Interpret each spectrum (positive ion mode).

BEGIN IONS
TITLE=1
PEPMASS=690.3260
217.081 999
316.148 657
445.191 443
229.117 356 C8H15N5O3+•
246.143 309
344.144 243
560.217 238 C22H34N5O12+
690.326 230 C28H48N7O13+ precursor
294.144 206 C14H20N3O4+
189.086 185
375.186 184
559.232 136
187.107 132 C8H15N2O3+
244.091 132 C7H12N6O4+•
288.154 116
673.301 116 C28H45N6O13+
226.080 113
357.176 111
340.147 110
343.159 108 C13H27O10+
218.083 101
171.075 96
317.151 93
446.194 91
417.195 91
201.122 84 C9H17N2O3+
215.101 84
270.144 78 C12H20N3O4+
542.207 75
427.180 72
298.139 70 C13H20N3O5+
672.317 69 C28H46N7O12+
561.222 69
212.091 69 C10H14NO4+
72.081 64 C4H10N+
474.252 63
END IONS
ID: Best ion formula, uncertain: C28H48N7O13+. Confidence 0.59. Retention 3.3 min.

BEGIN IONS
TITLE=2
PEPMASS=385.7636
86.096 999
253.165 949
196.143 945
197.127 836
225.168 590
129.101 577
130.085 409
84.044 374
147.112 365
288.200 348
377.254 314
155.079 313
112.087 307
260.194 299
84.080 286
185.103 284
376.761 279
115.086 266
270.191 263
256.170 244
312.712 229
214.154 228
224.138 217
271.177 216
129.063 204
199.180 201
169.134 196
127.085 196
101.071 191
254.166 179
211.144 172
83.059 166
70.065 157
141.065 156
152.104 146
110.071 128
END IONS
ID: Low-mass fragments fit 169.134 C9H17N2O+, 147.112 C6H15N2O2+, 141.065 C6H9N2O2+, 115.086 C5H11N2O+, 112.087 C5H10N3+, 101.071 C4H9N2O+, 86.096 C5H12N+, 84.080 C5H10N+, 84.044 C4H6NO+, 70.065 C4H8N+. No confident formula. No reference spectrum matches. Retention 3.3 min.

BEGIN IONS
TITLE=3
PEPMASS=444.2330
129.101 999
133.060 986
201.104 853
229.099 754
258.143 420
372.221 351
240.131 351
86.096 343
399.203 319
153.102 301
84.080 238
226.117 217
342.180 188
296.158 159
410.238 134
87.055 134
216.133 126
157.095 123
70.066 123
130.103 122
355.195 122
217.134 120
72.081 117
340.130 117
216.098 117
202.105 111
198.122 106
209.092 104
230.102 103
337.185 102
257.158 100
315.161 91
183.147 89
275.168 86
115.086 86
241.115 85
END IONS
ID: Low-mass fragments fit 153.102 C8H13N2O+, 115.086 C5H11N2O+, 87.055 C3H7N2O+, 86.096 C5H12N+, 72.081 C4H10N+, 70.066 C4H8N+. No confident formula. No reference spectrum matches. Retention 3.3 min.

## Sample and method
Source given for the study: food fermentation metagenome
Acquired on: maXis
Preparation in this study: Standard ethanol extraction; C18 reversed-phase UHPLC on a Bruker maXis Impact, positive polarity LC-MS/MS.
Study design: Untargeted metabolomics of a wide range of commercial cheeses from the Global FoodOmics project, extracted with ethanol. The design compares cheese types and styles, with blanks and standards as controls.
Method: C18 RP-UHPLC, positive, maXis Impact
Extract: ethanol
Material: bloomy cheese
Food category: Cheese_cow_soft_bloomy
Study: GFOP - Food - Plate7 cheese
Accession: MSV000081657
